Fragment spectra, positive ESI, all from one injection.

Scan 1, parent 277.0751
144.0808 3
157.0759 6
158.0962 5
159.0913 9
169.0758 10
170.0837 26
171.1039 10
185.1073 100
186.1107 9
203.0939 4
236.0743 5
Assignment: Reads as calcium adduct ion (CaC14H13N4+). (p = 0.53). It comes off at 26.2 min.

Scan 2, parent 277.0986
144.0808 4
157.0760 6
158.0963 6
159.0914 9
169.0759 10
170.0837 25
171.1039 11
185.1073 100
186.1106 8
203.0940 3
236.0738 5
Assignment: Tentative formulas, best first: C14H17N2O2S+ (91% of fragment height); C17H13N2O2+ (91% of fragment height). It comes off at 26.2 min.

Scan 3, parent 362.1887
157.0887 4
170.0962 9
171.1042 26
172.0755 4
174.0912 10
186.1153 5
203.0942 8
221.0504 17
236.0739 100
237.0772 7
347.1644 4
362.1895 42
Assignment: Likely formula C19H27N3O2S ([M+H]+, ion C19H28N3O2S+). Likely class: Naphthalenes. (p = 0.77). It comes off at 28.0 min.

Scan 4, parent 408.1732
115.0546 6 C9H7+
133.0758 4
145.0761 5 C9H9N2+
146.0961 6 C10H12N+
157.0888 9
158.0963 42 C11H12N+
160.0757 4 C10H10NO+
169.0883 4
170.0964 82
171.1042 86
172.0757 5 C11H10NO+
172.1118 13 C12H14N+
173.1070 26
174.0133 3
174.0913 35
174.1135 5
185.1073 11 C12H13N2+
186.0911 8 C12H12NO+
202.0867 9 C12H12NO2+
203.0936 8
218.0634 10 C12H12NOS+
221.0502 17
234.0582 14
235.0646 3
236.0739 100
237.0768 9
391.1469 3
408.1729 9 precursor
Assignment: Likely formula C23H25N3O2S ([M+H]+, ion C23H26N3O2S+). (p = 0.82). It comes off at 28.6 min.

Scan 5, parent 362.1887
71.0862 6 C5H11+
72.0448 4
127.1230 7 C7H15N2+
131.0490 3
146.0966 6 C10H12N+
157.0887 5
160.0752 4
170.0963 100
171.1042 90
172.0754 5 C11H10NO+
172.1117 15 C12H14N+
174.0127 3
174.0913 43
175.0945 3
185.1070 7 C12H13N2+
186.0911 8 C12H12NO+
202.0860 12 C12H12NO2+
203.0947 4
218.0634 12 C12H12NOS+
221.0501 9
234.0583 16 C12H12NO2S+
236.0739 77
237.0773 4
250.0763 5
362.1885 25 precursor
Assignment: Ion formula probably C19H28N3O2S+. A better scan would help confirm this. (p = 0.73). It comes off at 26.8 min.

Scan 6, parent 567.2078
82.0656 10 C5H8N+
83.0609 3
97.0764 100 C5H9N2+
99.0920 5 C5H11N2+
146.0966 5 C10H12N+
170.0963 95
171.1041 100
172.1119 25 C12H14N+
174.0134 7
174.0913 35
184.1119 11 C13H14N+
185.1064 6 C12H13N2+
186.0911 24 C12H12NO+
198.1278 8 C14H16N+
202.0858 8
210.1272 4
218.0633 25 C12H12NOS+
234.0581 30
235.0657 15 C10H11N4OS+
236.0737 47
238.1590 13
274.0893 62
275.0929 5
332.1420 19
Assignment: Likely formula C29H34N4O4S2 ([M+H]+, ion C29H35N4O4S2+). (p = 0.86). It comes off at 27.0 min.

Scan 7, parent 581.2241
55.0550 6 C4H7+
96.0812 47 C6H10N+
97.0765 11 C5H9N2+
111.0920 100 C6H11N2+
113.1076 3
170.0964 26
171.1042 41
172.1119 13 C12H14N+
174.0134 6
174.0912 12
212.1435 3
218.0634 29 C12H12NOS+
221.0501 3
234.0580 7
236.0739 75
237.0769 4
251.0612 5
346.1583 20
Assignment: Likely formula C30H36N4O4S2 ([M+H]+, ion C30H37N4O4S2+). (p = 0.81). It comes off at 28.4 min.

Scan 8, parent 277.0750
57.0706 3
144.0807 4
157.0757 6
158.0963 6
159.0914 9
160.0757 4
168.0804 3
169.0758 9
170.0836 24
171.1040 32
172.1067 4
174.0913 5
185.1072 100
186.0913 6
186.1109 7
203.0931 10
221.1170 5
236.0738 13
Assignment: Reads as calcium adduct ion (CaC14H13N4+). (p = 0.53). It comes off at 26.9 min.

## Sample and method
Source given for the study: environmental samples
Run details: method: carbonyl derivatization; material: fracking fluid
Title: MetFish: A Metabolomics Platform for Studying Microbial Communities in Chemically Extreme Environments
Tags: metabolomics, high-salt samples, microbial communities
